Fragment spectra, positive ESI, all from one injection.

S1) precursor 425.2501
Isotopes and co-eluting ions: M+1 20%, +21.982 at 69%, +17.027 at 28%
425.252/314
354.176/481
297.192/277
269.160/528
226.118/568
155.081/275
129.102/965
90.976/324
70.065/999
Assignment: Likely formula C19H32N6O5 ([M+H]+, ion C19H33N6O5+). A better scan would help confirm this. (p = 0.88). It comes off at 8.8 min. CE 35.
Assigned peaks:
70.065: C4H8N+
129.102: C6H13N2O+
155.081: C7H11N2O2+
226.118: C10H16N3O3+
269.160: C12H21N4O3+
297.192: C16H27NO4+•
354.176: C15H24N5O5+ (C4H9N lost)
425.252: C19H33N6O5+ (precursor)

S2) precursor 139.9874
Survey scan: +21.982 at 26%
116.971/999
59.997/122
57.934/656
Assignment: Reads as inorganic or metal-containing ion. A better scan would help confirm this. (p = 0.78). It comes off at 8.8 min. CE 35.

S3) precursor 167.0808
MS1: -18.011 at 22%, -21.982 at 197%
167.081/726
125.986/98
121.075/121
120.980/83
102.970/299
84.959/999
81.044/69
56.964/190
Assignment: Best ion formula, uncertain: C8H11N2O2+. A better scan would help confirm this. Much of the strong signal is not assigned to this ion. It comes off at 8.7 min. CE 35.

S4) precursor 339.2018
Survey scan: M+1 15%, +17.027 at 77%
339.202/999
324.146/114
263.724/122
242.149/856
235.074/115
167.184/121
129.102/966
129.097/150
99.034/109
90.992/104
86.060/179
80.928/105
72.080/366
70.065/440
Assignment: Likely formula C16H26N4O4 ([M+H]+, ion C16H27N4O4+). Likely class: Carboxylic acids and derivatives. A better scan would help confirm this. (p = 0.87). It comes off at 8.7 min. CE 35.
Assigned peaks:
70.065: C4H8N+
72.080: C4H10N+
86.060: C4H8NO+
129.102: C6H13N2O+
242.149: C11H20N3O3+ (C5H7NO lost)
339.202: C16H27N4O4+ (precursor)

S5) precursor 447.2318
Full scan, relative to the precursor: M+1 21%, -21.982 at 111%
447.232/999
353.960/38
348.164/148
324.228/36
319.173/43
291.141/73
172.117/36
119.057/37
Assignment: Likely formula C19H32N6O5 ([M+Na]+, ion C19H32N6NaO5+). Another ion of the same compound would help confirm this. (p = 0.87). It comes off at 8.8 min. CE 35.
Assigned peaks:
119.057: C5H8N2Na+
291.141: C12H20N4NaO3+
319.173: C14H24N4NaO3+
447.232: C19H32N6NaO5+ (precursor)

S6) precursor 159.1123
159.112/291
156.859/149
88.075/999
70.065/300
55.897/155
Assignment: Likely formula C7H14N2O2 ([M+H]+, ion C7H15N2O2+). Likely class: Carboxylic acids and derivatives. (p = 0.82). It comes off at 8.7 min. CE 35.
Assigned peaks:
70.065: C4H8N+ (C3H7NO2 lost)
88.075: C4H10NO+ (C3H5NO lost)
159.112: C7H15N2O2+ (precursor)
Structure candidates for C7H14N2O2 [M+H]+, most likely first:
N-ethylmorpholine-4-carboxamide, CCNC(=O)N1CCOCC1, p=0.05
2-amino-1-(3-hydroxypyrrolidin-1-yl)propan-1-one, CC(N)C(=O)N1CCC(O)C1 (in silico), p=0.03
3-amino-1-morpholin-4-ylpropan-1-one, NCCC(=O)N1CCOCC1, p=0.03
none of these, p=0.89

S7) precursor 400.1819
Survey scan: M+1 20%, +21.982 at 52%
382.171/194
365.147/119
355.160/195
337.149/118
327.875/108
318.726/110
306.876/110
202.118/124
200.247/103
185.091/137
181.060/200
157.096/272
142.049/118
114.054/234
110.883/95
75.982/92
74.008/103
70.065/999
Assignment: Precursor loses H2O to 382.171, CH3NO to 355.160. It comes off at 8.8 min. CE 35.

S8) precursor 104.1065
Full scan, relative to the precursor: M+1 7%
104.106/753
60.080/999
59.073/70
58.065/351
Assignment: [M]+ of C5H14NO; best candidate, uncertain: Choline, C[N+](C)(C)CCO. Likely class: Organonitrogen compounds. (p = 0.58). It comes off at 8.7 min. CE 35.
Assigned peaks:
58.065: C3H8N+ (C2H6O lost)
60.080: C3H10N+ (C2H4O lost)
104.106: C5H14NO+ (precursor)
Structure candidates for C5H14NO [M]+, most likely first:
Choline, C[N+](C)(C)CCO, p=0.58
none of these, p=0.42

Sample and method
Sample origin: Homo sapiens
Acquired on: Obitrap ID-X Tribrid
This injection: clinical group: deceased body donor; time: 2-10 days (fresh, pre-placement); decomposition stage: Fresh; material: tibial bone; method: HILIC, positive ESI, metabolomics
Study: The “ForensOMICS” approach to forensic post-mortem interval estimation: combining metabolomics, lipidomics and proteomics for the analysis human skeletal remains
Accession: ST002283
